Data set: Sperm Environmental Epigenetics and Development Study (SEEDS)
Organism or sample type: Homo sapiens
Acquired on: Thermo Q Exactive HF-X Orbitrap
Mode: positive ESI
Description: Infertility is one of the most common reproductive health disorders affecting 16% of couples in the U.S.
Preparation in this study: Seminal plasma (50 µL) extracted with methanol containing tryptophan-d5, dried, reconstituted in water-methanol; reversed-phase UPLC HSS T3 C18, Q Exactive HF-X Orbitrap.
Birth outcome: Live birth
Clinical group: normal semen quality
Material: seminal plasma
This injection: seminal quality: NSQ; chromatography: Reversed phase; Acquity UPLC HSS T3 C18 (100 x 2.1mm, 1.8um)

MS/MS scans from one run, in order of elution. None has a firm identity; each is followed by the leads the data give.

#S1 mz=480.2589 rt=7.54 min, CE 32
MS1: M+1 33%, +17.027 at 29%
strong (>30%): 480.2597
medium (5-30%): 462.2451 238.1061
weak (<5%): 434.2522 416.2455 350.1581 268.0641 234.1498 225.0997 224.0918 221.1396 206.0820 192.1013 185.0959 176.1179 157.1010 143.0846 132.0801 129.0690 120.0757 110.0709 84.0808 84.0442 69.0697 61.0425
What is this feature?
Fragment formulas: 224.0918 C11H14NO4+, 185.0959 C13H13O+, 157.1010 C12H13+, 69.0697 C5H9+. The ion is C25H38NO8+.

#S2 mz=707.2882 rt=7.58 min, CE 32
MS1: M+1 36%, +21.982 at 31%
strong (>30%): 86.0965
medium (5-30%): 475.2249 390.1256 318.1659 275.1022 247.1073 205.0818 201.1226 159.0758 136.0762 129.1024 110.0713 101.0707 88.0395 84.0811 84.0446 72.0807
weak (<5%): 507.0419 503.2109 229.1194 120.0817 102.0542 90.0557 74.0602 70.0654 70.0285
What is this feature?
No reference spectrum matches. Formula candidates: C33H42F2KN8O5+ (100% of fragment height); C31H43N6O13+ (92% of fragment height). If right, neutral C33H42F2N8O5, [M+K]+. Low-mass fragments fit 136.0762 C8H10NO+, 129.1024 C6H13N2O+, 110.0713 C5H8N3+, 101.0707 C4H9N2O+, 86.0965 C5H12N+, 84.0811 C5H10N+, 84.0446 C4H6NO+, 72.0807 C4H10N+.

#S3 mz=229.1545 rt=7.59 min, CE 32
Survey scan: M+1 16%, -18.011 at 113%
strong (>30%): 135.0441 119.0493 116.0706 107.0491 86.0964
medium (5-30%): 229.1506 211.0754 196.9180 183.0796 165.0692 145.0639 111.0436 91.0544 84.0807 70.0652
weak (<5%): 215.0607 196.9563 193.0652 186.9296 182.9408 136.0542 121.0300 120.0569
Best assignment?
Peaks explained: 119.0493 C8H7O+, 116.0706 C5H10NO2+, 107.0491 C7H7O+, 86.0964 C5H12N+. Ion formula probably C11H21N2O3+.

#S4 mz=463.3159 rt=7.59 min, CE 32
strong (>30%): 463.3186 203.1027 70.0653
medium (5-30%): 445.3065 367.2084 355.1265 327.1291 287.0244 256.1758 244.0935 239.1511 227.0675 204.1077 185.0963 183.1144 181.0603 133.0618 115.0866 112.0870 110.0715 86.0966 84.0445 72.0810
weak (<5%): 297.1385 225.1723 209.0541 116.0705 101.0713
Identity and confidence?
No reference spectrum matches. No confident formula. Low-mass fragments fit 115.0866 C5H11N2O+, 112.0870 C5H10N3+, 110.0715 C5H8N3+, 86.0966 C5H12N+, 84.0445 C4H6NO+, 72.0810 C4H10N+, 70.0653 C4H8N+. The spectrum may be mixed.

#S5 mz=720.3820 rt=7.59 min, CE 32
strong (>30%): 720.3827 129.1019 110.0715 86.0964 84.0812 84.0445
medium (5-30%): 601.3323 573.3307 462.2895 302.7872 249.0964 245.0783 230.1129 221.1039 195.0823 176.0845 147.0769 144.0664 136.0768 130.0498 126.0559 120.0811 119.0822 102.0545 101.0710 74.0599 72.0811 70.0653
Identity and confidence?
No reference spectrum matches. Formula candidates: C35H54N5O11+ (91% of fragment height). Low-mass fragments fit 120.0811 C8H10N+, 110.0715 C5H8N3+, 101.0710 C4H9N2O+, 86.0964 C5H12N+, 84.0812 C5H10N+, 84.0445 C4H6NO+, 72.0811 C4H10N+, 70.0653 C4H8N+. The spectrum may be mixed.

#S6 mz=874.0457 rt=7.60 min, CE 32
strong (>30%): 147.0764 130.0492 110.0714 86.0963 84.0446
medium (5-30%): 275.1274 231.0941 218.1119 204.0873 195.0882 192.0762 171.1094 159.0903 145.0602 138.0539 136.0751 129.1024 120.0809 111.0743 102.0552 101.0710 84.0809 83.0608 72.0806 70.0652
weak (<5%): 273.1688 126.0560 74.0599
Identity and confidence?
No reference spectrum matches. No confident formula. Low-mass fragments fit 147.0764 C5H11N2O3+, 129.1024 C6H13N2O+, 110.0714 C5H8N3+, 86.0963 C5H12N+, 84.0809 C5H10N+, 84.0446 C4H6NO+, 72.0806 C4H10N+, 70.0652 C4H8N+. The spectrum may be mixed.

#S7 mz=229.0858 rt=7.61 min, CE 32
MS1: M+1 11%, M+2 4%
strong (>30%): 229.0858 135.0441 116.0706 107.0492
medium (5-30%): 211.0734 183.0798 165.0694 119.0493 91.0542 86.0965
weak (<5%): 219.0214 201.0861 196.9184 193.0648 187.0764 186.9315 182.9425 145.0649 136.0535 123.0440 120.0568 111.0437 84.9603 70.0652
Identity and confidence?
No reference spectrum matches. No confident formula. Neutral losses: CH2O2 to 183.0798, CH2O2 + H2O to 165.0694. Low-mass fragments fit 107.0492 C7H7O+, 91.0542 C7H7+, 86.0965 C5H12N+.

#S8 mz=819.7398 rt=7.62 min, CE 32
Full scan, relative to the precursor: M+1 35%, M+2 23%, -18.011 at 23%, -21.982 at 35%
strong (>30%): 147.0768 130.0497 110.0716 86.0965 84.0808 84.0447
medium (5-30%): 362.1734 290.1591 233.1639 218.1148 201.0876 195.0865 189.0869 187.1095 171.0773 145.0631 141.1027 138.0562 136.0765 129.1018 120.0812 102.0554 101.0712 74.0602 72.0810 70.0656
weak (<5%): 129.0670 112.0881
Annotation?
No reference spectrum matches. No confident formula. Low-mass fragments fit 147.0768 C5H11N2O3+, 130.0497 C5H8NO3+, 120.0812 C8H10N+, 110.0716 C5H8N3+, 86.0965 C5H12N+, 84.0808 C5H10N+, 84.0447 C4H6NO+, 72.0810 C4H10N+.
